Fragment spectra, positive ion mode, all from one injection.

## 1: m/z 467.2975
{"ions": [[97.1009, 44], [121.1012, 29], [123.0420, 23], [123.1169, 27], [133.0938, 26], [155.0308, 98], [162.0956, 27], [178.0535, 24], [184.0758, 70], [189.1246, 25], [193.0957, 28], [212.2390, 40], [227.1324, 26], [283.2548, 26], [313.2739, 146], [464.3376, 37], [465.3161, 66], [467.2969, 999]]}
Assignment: Fragments with one fitting formula: 123.1169 C9H15+, 121.1012 C9H13+, 97.1009 C7H13+. It comes off at 7.6 min.

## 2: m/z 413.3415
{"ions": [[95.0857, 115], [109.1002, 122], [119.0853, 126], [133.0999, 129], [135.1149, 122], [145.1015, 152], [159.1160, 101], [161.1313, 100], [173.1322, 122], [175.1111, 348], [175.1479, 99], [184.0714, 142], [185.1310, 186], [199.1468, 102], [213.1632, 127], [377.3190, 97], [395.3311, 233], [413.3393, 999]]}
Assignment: Losses from the precursor: H2O to 395.3311. Fragments with one fitting formula: 173.1322 C13H17+, 145.1015 C11H13+, 119.0853 C9H11+, 95.0857 C7H11+. It comes off at 7.8 min.

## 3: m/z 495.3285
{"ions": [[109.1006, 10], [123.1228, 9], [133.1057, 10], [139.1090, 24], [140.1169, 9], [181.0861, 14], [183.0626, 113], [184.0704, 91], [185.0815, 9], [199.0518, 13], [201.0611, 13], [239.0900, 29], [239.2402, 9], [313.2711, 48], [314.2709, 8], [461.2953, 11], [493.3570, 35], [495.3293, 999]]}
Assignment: Fragments with one fitting formula: 109.1006 C8H13+. It comes off at 7.8 min.

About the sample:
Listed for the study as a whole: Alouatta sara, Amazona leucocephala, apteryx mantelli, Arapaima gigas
Acquired on: maXis
Extract: methanol, 6x diluted
Method: Kinetex Polar C18, qTOF maXis, positive mode
Study: FB-IIN-GNPS Bile acids animal extracts 88 pos
Keywords: bile acids, animal extract
